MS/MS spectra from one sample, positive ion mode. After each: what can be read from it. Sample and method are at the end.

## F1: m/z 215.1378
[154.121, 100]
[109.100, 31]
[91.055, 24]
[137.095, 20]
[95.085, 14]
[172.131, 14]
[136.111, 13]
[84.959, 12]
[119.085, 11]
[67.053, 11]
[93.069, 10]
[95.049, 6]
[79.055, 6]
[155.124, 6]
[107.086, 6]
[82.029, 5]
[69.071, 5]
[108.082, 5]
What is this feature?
Best ion formula, uncertain: C10H19N2O3+. (p = 0.63). Observed at 209 s.
Structure candidates for C10H18N2O3 [M+H]+, most likely first: 2-[1-[(carbamoylamino)methyl]cyclohexyl]acetic acid, NC(=O)NCC1(CC(=O)O)CCCCC1 (0.23) | something else (0.77)
Peak assignments: m/z 67.053 C5H7+ | m/z 79.055 C6H7+ | m/z 82.029 C4H4NO+ | m/z 93.069 C7H9+ | m/z 95.049 C6H7O+ | m/z 95.085 C7H11+ | m/z 107.086 C8H11+ | m/z 109.100 C8H13+ | m/z 119.085 C9H11+ loss of CH8N2O3 | m/z 136.111 C9H14N+ loss of CH5NO3 | m/z 137.095 C9H13O+ loss of CH6N2O2 | m/z 154.121 C9H16NO+ loss of CH3NO2 | m/z 172.131 C9H18NO2+ loss of HNCO

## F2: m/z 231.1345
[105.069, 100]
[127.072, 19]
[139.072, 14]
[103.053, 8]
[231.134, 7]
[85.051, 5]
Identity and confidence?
C11H15N6+; most likely C11H14N6 as [M+H]+. No structure assigned. (p = 0.79). Observed at 218 s.
Structure candidates for C11H14N6 [M+H]+, most likely first: 2-N-[(2-methylphenyl)methyl]-1,3,5-triazine-2,4,6-triamine, Cc1ccccc1CNc1nc(N)nc(N)n1 (0.50) | 2-N-[(4-methylphenyl)methyl]-1,3,5-triazine-2,4,6-triamine, Cc1ccc(CNc2nc(N)nc(N)n2)cc1 (0.04) | something else (0.46)

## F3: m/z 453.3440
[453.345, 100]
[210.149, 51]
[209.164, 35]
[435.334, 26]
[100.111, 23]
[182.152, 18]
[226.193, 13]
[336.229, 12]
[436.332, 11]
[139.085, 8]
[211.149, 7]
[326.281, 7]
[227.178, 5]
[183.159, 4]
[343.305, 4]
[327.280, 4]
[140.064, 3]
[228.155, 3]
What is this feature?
By mass alone: 100.111 C6H14N+. Tentative formulas, best first: C24H45N4O4+ (86% of fragment height); C27H46N2NaO2+ (83% of fragment height). Observed at 235 s.

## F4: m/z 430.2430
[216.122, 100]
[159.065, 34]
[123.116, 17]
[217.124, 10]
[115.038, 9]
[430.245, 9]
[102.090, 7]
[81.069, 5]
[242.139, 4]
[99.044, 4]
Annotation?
[M+H]+ of C21H35NO8, probably COC(=O)CCC(=O)OCCN1C(C)(C)CC(OC(=O)CCC(=O)OC)CC1(C)C. (p = 0.78). Observed at 238 s.
Structure candidates for C21H35NO8 [M+H]+, most likely first: COC(=O)CCC(=O)OCCN1C(C)(C)CC(OC(=O)CCC(=O)OC)CC1(C)C (0.78) | something else (0.22)
Peak assignments: m/z 81.069 C6H9+ | m/z 99.044 C5H7O2+ | m/z 102.090 C5H12NO+ | m/z 115.038 C5H7O3+ (piece *C(=O)CCC(=O)OC) | m/z 123.116 C9H15+ | m/z 159.065 C7H11O4+ (piece *CCOC(=O)CCC(=O)OC) | m/z 216.122 C10H18NO4+ | m/z 430.245 C21H36NO8+ precursor

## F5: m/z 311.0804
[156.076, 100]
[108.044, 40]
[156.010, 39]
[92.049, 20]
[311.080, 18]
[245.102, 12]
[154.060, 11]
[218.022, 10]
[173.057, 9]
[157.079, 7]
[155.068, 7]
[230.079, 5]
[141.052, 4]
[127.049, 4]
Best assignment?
[M+H]+ of C12H14N4O4S, probably Sulfadimethoxine, COc1cc(NS(=O)(=O)c2ccc(N)cc2)nc(OC)n1. Likely class: Benzene and substituted derivatives. (p = 0.79). Observed at 266 s.
Structure candidates for C12H14N4O4S [M+H]+, most likely first: Sulfadimethoxine, COc1cc(NS(=O)(=O)c2ccc(N)cc2)nc(OC)n1 (0.79) | sulphamoprine, COc1cc(OC)nc(NS(=O)(=O)c2ccc(N)cc2)n1 (0.09) | Sulfadoxine, COc1ncnc(NS(=O)(=O)c2ccc(N)cc2)c1OC (0.05) | something else (0.07)
Peak assignments: m/z 92.049 C6H6N+ (piece *c1ccc(N)cc1) | m/z 108.044 C6H6NO+ | m/z 127.049 C5H7N2O2+ | m/z 154.060 C6H8N3O2+ (piece *Nc1cc(OC)nc(OC)n1) | m/z 156.010 C6H6NO2S+ (piece *S(=O)(=O)c1ccc(N)cc1) | m/z 156.076 C6H10N3O2+ (piece *Nc1cc(OC)nc(OC)n1) | m/z 218.022 C6H8N3O4S+ (piece *S(=O)(=O)Nc1cc(OC)nc(OC)n1) | m/z 245.102 C12H13N4O2+ loss of H2O2S | m/z 311.080 C12H15N4O4S+ precursor

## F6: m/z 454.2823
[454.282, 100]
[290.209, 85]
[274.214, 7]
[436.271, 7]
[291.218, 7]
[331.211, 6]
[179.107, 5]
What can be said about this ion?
Tentative formulas, best first: C21H44NO7S+ (100% of fragment height). Observed at 273 s.

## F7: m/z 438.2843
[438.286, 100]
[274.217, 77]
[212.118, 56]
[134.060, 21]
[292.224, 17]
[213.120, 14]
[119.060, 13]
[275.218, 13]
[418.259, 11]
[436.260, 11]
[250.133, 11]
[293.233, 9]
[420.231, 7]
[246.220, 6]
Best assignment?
Best ion formula, uncertain: C24H40NO6+. This scan alone may not settle the call. (p = 0.72). Observed at 283 s.
Peak assignments: m/z 134.060 C8H8NO+ | m/z 246.220 C17H28N+ | m/z 274.217 C18H28NO+ | m/z 292.224 C18H30NO2+ | m/z 438.286 C24H40NO6+ precursor

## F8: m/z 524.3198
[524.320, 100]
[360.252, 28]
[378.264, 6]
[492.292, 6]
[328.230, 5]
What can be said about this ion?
C28H46NO8+; most likely C28H45NO8 as [M+H]+. No structure assigned. This scan alone may not settle the call. (p = 0.83). Observed at 296 s.
Peak assignments: m/z 360.252 C22H34NO3+ | m/z 378.264 C22H36NO4+ | m/z 492.292 C27H42NO7+ loss of CH4O | m/z 524.320 C28H46NO8+ precursor

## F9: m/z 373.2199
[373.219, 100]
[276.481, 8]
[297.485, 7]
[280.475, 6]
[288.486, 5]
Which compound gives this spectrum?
Best ion formula, uncertain: C19H33O7+. This scan alone may not settle the call. Observed at 309 s.

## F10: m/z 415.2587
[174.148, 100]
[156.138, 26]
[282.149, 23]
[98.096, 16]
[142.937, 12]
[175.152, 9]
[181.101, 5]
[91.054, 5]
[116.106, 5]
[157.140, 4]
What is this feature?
By mass alone: 98.096 C6H12N+, 91.054 C7H7+. Tentative formulas, best first: C24H35N2O4+ (76% of fragment height). Observed at 313 s.

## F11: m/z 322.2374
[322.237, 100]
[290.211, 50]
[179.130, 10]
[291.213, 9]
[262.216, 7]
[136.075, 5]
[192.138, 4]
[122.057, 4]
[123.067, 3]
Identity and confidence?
[M+H]+ of C19H31NO3; a weak lead is methyl 12-(5-hydroxy-6-methyl-2-pyridinyl)dodecanoate, COC(=O)CCCCCCCCCCCc1ccc(O)c(C)n1 or something close to it. (p = 0.51). Observed at 320 s.
Structure candidates for C19H31NO3 [M+H]+, most likely first: methyl 12-(5-hydroxy-6-methyl-2-pyridinyl)dodecanoate, COC(=O)CCCCCCCCCCCc1ccc(O)c(C)n1 (0.27) | something else (0.73)
Peak assignments: m/z 136.075 C8H10NO+ | m/z 192.138 C12H18NO+ | m/z 262.216 C17H28NO+ loss of C2H4O2 | m/z 290.211 C18H28NO2+ loss of CH4O | m/z 322.237 C19H32NO3+ precursor

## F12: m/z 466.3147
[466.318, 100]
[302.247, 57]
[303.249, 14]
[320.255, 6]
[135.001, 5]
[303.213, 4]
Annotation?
Best ion formula, uncertain: C26H44NO6+. This scan alone may not settle the call. (p = 0.80). Observed at 324 s.
Peak assignments: m/z 302.247 C20H32NO+ | m/z 303.213 C16H31O5+ | m/z 320.255 C20H34NO2+ | m/z 466.318 C26H44NO6+ precursor

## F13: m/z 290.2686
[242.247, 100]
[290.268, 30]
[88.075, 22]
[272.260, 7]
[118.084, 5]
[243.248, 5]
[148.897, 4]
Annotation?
Best ion formula, uncertain: C16H36NO3+. (p = 0.50). Observed at 351 s.
Structure candidates for C16H36NO3 [M]+, most likely first: dodecyl-hydroxy-bis(2-hydroxyethyl)azanium, CCCCCCCCCCCC[N+](O)(CCO)CCO (0.43) | something else (0.57)
Peak assignments: m/z 88.075 C4H10NO+ | m/z 242.247 C15H32NO+ loss of CH4O2 | m/z 290.268 C16H36NO3+ precursor

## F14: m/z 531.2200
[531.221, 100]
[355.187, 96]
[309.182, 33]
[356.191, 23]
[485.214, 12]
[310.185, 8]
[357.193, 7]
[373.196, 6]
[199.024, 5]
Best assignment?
C26H36NaO10+; most likely C26H36O10 as [M+Na]+. No structure assigned. (p = 0.90). Observed at 359 s.
Peak assignments: m/z 199.024 C8H7O6+ | m/z 485.214 C25H34NaO8+ loss of CH2O2 | m/z 531.221 C26H36NaO10+ precursor

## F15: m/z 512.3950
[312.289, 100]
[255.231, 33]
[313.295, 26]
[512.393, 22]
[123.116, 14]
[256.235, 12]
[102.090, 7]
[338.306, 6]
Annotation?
C29H54NO6+; most likely C29H53NO6 as [M+H]+. No structure assigned. This scan alone may not settle the call. (p = 0.71). Observed at 439 s.
Structure candidates for C29H53NO6 [M+H]+, most likely first: CCCCCCCCCCCCCC(=O)OCCN1C(C)(C)CC(OC(=O)CCC(=O)O)CC1(C)C (in silico) (0.13) | something else (0.87)
Peak assignments: m/z 102.090 C5H12NO+ | m/z 123.116 C9H15+ | m/z 255.231 C16H31O2+ | m/z 312.289 C19H38NO2+ | m/z 338.306 C21H40NO2+ | m/z 512.393 C29H54NO6+ precursor

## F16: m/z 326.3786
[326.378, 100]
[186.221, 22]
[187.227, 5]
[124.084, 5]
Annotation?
[M]+ of C22H48N; probably Didecyl-dimethylammonium, CCCCCCCCCC[N+](C)(C)CCCCCCCCCC or a near isomer. (p = 0.85). Observed at 482 s.
Structure candidates for C22H48N [M]+, most likely first: Didecyl-dimethylammonium, CCCCCCCCCC[N+](C)(C)CCCCCCCCCC (0.85) | something else (0.15)
Peak assignments: m/z 186.221 C12H28N+ | m/z 326.378 C22H48N+ precursor

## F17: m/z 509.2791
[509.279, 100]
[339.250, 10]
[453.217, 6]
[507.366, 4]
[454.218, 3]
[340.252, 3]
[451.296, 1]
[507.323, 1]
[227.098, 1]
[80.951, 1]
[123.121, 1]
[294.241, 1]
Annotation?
Best ion formula, uncertain: C29H43NaO4P+. This ion alone may not settle the call. Observed at 493 s.

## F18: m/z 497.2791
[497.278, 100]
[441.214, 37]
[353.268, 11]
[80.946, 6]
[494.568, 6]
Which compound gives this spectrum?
C28H43NaO4P+; most likely C28H43O4P as [M+Na]+. No structure assigned. Likely class: Organic phosphoric acids and derivatives. This ion alone may not settle the call. (p = 0.84). Observed at 508 s.
Peak assignments: m/z 441.214 C24H35NaO4P+ loss of C4H8 | m/z 497.278 C28H43NaO4P+ precursor

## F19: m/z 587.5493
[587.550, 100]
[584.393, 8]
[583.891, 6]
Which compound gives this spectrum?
Composition C36H72N2NaO2+; not identified further. This ion alone may not settle the call. Observed at 523 s.

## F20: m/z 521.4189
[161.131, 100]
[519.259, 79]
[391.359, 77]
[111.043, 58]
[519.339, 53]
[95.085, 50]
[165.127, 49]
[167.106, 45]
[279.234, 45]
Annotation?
Best ion formula, uncertain: C32H57O5+. This scan alone may not settle the call. (p = 0.82). Observed at 531 s.
Peak assignments: m/z 95.085 C7H11+ | m/z 111.043 C6H7O2+ | m/z 161.131 C12H17+ | m/z 165.127 C11H17O+ | m/z 167.106 C10H15O2+

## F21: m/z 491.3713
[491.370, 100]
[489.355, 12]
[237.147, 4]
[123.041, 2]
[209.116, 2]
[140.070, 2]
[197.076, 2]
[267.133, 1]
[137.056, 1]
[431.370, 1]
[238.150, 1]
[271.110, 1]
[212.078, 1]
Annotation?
Best ion formula, uncertain: C28H52NaO5+. This ion alone may not settle the call. (p = 0.63). Observed at 537 s.
Peak assignments: m/z 123.041 C5H8NaO2+ | m/z 137.056 C6H10NaO2+ | m/z 197.076 C8H14NaO4+ | m/z 209.116 C12H17O3+ | m/z 431.370 C25H51O5+ loss of C3HNa | m/z 491.370 C28H52NaO5+ precursor

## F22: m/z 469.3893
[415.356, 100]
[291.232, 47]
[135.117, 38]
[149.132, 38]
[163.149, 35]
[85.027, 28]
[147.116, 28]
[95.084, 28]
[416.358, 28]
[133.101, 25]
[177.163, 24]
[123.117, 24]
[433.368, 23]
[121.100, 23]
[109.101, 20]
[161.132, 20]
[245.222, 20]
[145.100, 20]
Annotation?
Best ion formula, uncertain: C28H53O5+. This scan alone may not settle the call. (p = 0.68). Observed at 539 s.
Peak assignments: m/z 85.027 C4H5O2+ | m/z 95.084 C7H11+ | m/z 109.101 C8H13+ | m/z 121.100 C9H13+ | m/z 123.117 C9H15+ | m/z 133.101 C10H13+ | m/z 135.117 C10H15+ | m/z 145.100 C11H13+ | m/z 147.116 C11H15+ | m/z 149.132 C11H17+ | m/z 161.132 C12H17+ | m/z 177.163 C13H21+ | m/z 415.356 C28H47O2+ loss of 3 H2O | m/z 433.368 C28H49O3+ loss of 2 H2O

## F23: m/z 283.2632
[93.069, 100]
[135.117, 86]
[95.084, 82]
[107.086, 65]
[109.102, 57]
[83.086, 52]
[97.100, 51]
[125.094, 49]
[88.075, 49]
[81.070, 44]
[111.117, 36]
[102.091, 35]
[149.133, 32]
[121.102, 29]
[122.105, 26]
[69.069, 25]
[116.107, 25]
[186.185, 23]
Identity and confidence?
C18H35O2+; most likely C18H34O2 as [M+H]+. No structure assigned. (p = 0.82). Observed at 544 s.
Peak assignments: m/z 69.069 C5H9+ | m/z 81.070 C6H9+ | m/z 83.086 C6H11+ | m/z 93.069 C7H9+ | m/z 95.084 C7H11+ | m/z 97.100 C7H13+ | m/z 107.086 C8H11+ | m/z 109.102 C8H13+ | m/z 111.117 C8H15+ | m/z 121.102 C9H13+ | m/z 125.094 C8H13O+ | m/z 149.133 C11H17+

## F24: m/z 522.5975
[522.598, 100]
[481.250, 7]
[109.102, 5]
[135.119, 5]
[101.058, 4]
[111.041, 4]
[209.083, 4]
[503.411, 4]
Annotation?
Best ion formula, uncertain: C36H76N+. Observed at 554 s.

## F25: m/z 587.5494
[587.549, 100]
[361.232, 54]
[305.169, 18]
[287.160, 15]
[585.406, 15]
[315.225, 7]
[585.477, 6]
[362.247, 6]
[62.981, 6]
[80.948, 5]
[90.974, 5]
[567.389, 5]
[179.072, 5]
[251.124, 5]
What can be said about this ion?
Composition C36H72N2NaO2+; not identified further. This ion alone may not settle the call. Observed at 554 s.

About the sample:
Organism: Homo sapiens
MS platform: maXis
Preparation in this study: C18 reversed-phase UPLC coupled to a Bruker Daltonics maXis Impact QTOF mass spectrometer for untargeted metabolomics.
Study design: Untargeted metabolomics of human fecal and plasma samples, a subset of two larger datasets, matched between the two sample types.
Sample: method: C18 RP-UPLC, Bruker maXis Impact
Study: ONR Fecal match - ONR Plasma match
Repository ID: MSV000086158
